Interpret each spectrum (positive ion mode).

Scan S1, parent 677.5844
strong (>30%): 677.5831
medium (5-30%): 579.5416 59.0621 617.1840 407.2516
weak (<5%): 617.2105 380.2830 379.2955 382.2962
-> The ion is C41H77N2O5+. This ion alone may not settle the call. tR 462 s.

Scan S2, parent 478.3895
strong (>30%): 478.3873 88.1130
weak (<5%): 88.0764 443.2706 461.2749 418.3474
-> Ion formula probably C29H52NO4+. Confidence 0.63. tR 472 s.
Peak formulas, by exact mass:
  m/z 88.0764 C4H10NO+
  m/z 88.1130 C5H14N+
  m/z 478.3873 precursor

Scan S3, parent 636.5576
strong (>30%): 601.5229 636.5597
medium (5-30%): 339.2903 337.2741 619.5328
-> The ion is C39H74NO5+. tR 468 s.

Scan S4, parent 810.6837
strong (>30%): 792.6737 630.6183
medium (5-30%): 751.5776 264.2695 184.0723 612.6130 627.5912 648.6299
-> A weak lead: HexCer 42:2;O2, C48H91NO8, [M+H]+. Confidence 0.55. tR 475 s.
Peak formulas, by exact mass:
  m/z 184.0723 C9H12O4+•
  m/z 264.2695 C18H34N+
  m/z 627.5912 C39H79O5+
  m/z 630.6183 C42H80NO2+
  m/z 648.6299 C42H82NO3+
  m/z 792.6737 C48H90NO7+ (loss of H2O)

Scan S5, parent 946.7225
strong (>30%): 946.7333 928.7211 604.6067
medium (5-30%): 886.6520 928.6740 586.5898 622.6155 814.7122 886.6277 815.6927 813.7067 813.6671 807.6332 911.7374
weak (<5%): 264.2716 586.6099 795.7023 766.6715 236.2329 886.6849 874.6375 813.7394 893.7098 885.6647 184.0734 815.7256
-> The ion is C52H100NO13+. This scan alone may not settle the call. tR 460 s.

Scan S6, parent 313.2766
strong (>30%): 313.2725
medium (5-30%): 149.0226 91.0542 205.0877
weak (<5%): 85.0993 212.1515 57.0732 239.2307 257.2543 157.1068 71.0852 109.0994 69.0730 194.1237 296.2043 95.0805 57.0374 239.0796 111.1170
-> The ion is C19H37O3+. May be an in-source fragment. tR 474 s.

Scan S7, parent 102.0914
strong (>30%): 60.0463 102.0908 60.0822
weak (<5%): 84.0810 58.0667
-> Ion formula probably C5H12NO+. tR 467 s.

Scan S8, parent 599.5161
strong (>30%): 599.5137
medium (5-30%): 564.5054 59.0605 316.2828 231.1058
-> Ion formula probably C38H72KO2+. This ion alone may not settle the call. tR 477 s.

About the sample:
Run type: pooled QC
Method: reversed-phase LC-MS positive mode QTOF
Dataset: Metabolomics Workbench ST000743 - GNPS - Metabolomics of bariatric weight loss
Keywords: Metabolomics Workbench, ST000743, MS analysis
